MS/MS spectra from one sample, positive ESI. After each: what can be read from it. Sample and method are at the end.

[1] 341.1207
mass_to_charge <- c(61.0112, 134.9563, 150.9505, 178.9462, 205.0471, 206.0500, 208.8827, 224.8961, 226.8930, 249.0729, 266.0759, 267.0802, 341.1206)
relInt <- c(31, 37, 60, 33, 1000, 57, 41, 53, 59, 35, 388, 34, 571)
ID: Formula: undetermined. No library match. Eluted at 0.9 min.

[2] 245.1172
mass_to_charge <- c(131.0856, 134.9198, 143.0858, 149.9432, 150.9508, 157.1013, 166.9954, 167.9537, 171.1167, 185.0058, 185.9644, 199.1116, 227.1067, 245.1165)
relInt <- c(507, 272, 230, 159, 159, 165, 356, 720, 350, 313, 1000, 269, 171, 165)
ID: Low-mass fragments fit 171.1167 C13H15+, 157.1013 C12H13+, 143.0858 C11H11+, 131.0856 C10H11+. Formula: undetermined. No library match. Eluted at 0.9 min.

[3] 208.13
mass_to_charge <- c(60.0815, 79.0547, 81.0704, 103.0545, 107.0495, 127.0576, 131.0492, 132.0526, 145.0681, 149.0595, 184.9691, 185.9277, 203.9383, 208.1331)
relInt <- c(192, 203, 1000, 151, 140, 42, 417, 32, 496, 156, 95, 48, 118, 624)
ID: Low-mass fragments fit 81.0704 C6H9+. Formula: undetermined. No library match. Eluted at 1.0 min.

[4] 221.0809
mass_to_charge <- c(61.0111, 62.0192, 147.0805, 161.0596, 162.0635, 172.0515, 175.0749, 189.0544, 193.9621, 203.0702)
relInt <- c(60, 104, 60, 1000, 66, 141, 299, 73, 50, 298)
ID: Formula: undetermined. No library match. Eluted at 1.2 min.

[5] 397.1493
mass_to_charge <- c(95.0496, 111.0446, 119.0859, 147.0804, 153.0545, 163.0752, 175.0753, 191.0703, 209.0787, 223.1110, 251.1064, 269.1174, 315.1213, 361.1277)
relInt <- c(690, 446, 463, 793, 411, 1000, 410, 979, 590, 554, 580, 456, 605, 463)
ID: Low-mass fragments fit 153.0545 C8H9O3+, 119.0859 C9H11+, 111.0446 C6H7O2+, 95.0496 C6H7O+. Formula: undetermined. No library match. Eluted at 1.2 min.

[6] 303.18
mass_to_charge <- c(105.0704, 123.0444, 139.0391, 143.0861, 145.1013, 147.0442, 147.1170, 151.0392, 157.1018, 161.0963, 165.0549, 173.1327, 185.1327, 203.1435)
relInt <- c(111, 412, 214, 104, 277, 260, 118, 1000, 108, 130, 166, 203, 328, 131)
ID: Low-mass fragments fit 157.1018 C12H13+, 143.0861 C11H11+, 105.0704 C8H9+. Formula: undetermined. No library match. Eluted at 1.3 min.

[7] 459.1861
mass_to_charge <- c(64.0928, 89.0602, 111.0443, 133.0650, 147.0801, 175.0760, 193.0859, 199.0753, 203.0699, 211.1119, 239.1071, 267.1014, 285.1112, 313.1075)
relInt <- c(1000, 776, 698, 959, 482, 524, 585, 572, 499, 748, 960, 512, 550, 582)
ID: Low-mass fragments fit 111.0443 C6H7O2+, 89.0602 C4H9O2+. Often a marker: 89.0602 (polyethylene glycol unit); isomers are possible. Formula: undetermined. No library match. Eluted at 1.3 min.

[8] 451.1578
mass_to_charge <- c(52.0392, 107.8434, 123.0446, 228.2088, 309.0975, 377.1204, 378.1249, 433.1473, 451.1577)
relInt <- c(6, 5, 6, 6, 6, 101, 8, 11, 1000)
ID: Low-mass fragments fit 123.0446 C7H7O2+. Formula: undetermined. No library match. Eluted at 1.3 min.

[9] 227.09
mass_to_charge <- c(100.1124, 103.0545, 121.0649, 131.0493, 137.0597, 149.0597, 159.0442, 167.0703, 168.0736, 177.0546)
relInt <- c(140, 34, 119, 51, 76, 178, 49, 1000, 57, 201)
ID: Low-mass fragments fit 121.0649 C8H9O+. Formula: undetermined. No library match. Eluted at 1.4 min.

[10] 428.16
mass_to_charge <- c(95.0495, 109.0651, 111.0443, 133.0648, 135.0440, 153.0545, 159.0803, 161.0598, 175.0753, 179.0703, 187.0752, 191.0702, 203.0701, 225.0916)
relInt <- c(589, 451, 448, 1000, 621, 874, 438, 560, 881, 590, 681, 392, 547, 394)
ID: Low-mass fragments fit 153.0545 C8H9O3+, 111.0443 C6H7O2+, 109.0651 C7H9O+, 95.0495 C6H7O+. Formula: undetermined. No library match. Eluted at 1.4 min.

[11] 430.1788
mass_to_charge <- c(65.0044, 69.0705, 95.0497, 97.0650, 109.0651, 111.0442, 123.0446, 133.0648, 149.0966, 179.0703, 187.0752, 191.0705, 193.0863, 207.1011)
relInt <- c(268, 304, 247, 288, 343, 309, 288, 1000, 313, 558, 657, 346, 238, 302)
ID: Best ion formula, uncertain: C20H29O10+. The selected precursor is its M+1 isotope peak. Eluted at 1.4 min.

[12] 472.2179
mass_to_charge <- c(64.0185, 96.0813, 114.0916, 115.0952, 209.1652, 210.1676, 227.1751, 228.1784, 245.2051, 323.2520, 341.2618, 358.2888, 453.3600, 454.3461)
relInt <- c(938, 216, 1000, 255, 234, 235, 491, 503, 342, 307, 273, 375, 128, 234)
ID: Low-mass fragments fit 114.0916 C6H12NO+, 96.0813 C6H10N+, 64.0185 C4H2N+. Formula: undetermined. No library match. Eluted at 1.4 min.

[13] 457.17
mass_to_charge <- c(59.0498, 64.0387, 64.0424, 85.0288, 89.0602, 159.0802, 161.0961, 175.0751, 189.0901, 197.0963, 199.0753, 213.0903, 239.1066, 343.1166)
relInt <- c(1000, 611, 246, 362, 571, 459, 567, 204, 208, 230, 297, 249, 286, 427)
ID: Low-mass fragments fit 89.0602 C4H9O2+, 85.0288 C4H5O2+, 59.0498 C3H7O+. Often a marker: 89.0602 (polyethylene glycol unit); isomers are possible. Formula: undetermined. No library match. Eluted at 1.4 min.

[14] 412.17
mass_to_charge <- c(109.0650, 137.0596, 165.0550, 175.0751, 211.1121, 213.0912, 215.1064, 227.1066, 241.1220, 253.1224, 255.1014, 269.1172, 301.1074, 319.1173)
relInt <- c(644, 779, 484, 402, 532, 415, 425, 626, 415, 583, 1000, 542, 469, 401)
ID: Low-mass fragments fit 109.0650 C7H9O+. Formula: undetermined. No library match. Eluted at 1.4 min.

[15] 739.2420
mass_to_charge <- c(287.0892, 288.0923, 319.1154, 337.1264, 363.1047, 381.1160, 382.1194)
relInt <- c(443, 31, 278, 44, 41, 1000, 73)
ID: Formula: undetermined. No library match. Eluted at 1.4 min.

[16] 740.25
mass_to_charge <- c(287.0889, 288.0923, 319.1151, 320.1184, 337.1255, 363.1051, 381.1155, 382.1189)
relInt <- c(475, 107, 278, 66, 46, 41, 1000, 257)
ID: Formula: undetermined. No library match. Eluted at 1.5 min.

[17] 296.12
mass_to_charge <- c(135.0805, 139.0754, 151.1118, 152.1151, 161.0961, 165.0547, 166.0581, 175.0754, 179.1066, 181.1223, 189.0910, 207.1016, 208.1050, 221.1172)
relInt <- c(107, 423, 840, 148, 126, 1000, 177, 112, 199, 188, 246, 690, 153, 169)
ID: Best ion formula, uncertain: C15H19O6+. The selected precursor is its M+1 isotope peak. Eluted at 1.5 min.

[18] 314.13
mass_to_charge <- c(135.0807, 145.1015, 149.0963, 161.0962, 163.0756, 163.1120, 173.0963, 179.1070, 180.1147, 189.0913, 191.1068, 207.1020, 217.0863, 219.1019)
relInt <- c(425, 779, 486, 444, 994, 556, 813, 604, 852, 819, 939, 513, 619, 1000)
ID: Likely calcium adduct ion: CaC16H22N2O2+. Eluted at 1.5 min.

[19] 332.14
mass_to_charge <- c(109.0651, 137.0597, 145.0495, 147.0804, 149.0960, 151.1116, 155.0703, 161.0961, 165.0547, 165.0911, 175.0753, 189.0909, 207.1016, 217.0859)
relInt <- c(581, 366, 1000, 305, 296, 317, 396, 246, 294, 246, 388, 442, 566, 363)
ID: Low-mass fragments fit 151.1116 C10H15O+, 149.0960 C10H13O+, 109.0651 C7H9O+. Formula: undetermined. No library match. Eluted at 1.5 min.

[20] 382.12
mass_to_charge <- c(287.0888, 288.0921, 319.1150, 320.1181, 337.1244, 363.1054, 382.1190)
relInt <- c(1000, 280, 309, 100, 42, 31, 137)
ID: Best ion formula, uncertain: C16H22NaO9+. The selected precursor is its M+1 isotope peak. Eluted at 1.5 min.

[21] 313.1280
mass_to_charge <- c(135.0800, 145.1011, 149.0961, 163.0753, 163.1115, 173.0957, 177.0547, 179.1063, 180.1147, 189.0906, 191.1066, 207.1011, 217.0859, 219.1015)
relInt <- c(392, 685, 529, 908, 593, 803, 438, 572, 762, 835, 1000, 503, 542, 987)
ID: Low-mass fragments fit 149.0961 C10H13O+, 145.1011 C11H13+. Formula: undetermined. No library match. Eluted at 1.5 min.

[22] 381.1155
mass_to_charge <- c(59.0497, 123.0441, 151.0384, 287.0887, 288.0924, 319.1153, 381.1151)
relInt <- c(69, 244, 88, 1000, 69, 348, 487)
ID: Low-mass fragments fit 123.0441 C7H7O2+, 59.0497 C3H7O+. Formula: undetermined. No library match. Eluted at 1.5 min.

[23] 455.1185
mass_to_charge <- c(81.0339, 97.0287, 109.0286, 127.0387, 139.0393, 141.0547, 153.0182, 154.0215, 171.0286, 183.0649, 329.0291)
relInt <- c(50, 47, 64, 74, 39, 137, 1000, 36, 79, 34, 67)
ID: Low-mass fragments fit 141.0547 C7H9O3+, 127.0387 C6H7O3+, 109.0286 C6H5O2+. Formula: undetermined. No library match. Eluted at 1.6 min.

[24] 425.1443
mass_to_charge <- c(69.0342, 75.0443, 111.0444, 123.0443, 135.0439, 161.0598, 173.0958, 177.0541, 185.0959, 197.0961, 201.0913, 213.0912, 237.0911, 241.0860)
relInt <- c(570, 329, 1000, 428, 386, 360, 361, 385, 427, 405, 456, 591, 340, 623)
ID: Low-mass fragments fit 123.0443 C7H7O2+, 111.0444 C6H7O2+, 75.0443 C3H7O2+, 69.0342 C4H5O+. Formula: undetermined. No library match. Eluted at 1.6 min.

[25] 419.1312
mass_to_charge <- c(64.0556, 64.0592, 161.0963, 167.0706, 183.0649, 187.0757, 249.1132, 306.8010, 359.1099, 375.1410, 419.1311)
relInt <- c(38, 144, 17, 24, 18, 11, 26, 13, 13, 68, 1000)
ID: Low-mass fragments fit 167.0706 C9H11O3+. Formula: undetermined. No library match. Eluted at 1.6 min.

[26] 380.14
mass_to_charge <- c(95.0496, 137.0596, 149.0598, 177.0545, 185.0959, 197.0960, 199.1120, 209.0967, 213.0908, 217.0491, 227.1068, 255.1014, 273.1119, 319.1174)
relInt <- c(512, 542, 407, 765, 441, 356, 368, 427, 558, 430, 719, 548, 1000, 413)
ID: Low-mass fragments fit 95.0496 C6H7O+. Formula: undetermined. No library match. Eluted at 1.6 min.

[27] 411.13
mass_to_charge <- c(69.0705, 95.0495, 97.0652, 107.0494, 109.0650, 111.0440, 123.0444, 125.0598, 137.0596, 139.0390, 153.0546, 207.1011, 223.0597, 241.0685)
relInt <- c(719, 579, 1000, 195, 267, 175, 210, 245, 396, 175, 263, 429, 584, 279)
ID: Low-mass fragments fit 153.0546 C8H9O3+, 139.0390 C7H7O3+, 125.0598 C7H9O2+, 123.0444 C7H7O2+, 111.0440 C6H7O2+, 109.0650 C7H9O+, 107.0494 C7H7O+, 97.0652 C6H9O+, 95.0495 C6H7O+, 69.0705 C5H9+. Formula: undetermined. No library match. Eluted at 1.7 min.

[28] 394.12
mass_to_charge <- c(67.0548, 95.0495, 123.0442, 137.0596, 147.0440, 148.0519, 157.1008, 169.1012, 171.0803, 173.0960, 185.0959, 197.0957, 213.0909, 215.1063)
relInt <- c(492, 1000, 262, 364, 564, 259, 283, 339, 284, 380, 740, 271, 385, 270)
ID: Likely calcium adduct ion: CaC14H28NO7S+. Eluted at 1.7 min.

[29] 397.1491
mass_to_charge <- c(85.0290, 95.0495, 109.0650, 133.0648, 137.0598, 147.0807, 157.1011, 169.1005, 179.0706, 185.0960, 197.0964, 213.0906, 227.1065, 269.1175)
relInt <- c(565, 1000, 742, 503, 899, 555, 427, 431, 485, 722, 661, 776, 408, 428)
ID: Low-mass fragments fit 157.1011 C12H13+, 109.0650 C7H9O+, 95.0495 C6H7O+, 85.0290 C4H5O2+. Formula: undetermined. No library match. Eluted at 1.7 min.

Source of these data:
Organism: Euphorbiaceae
Instrument: Q-Exactive Plus
Preparation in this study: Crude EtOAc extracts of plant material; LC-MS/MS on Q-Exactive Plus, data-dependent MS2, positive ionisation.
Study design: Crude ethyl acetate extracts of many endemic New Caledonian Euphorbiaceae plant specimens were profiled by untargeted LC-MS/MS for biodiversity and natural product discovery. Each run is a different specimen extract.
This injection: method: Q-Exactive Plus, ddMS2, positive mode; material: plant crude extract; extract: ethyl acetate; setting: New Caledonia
Study: New Caledonian Euphorbiaceae part2
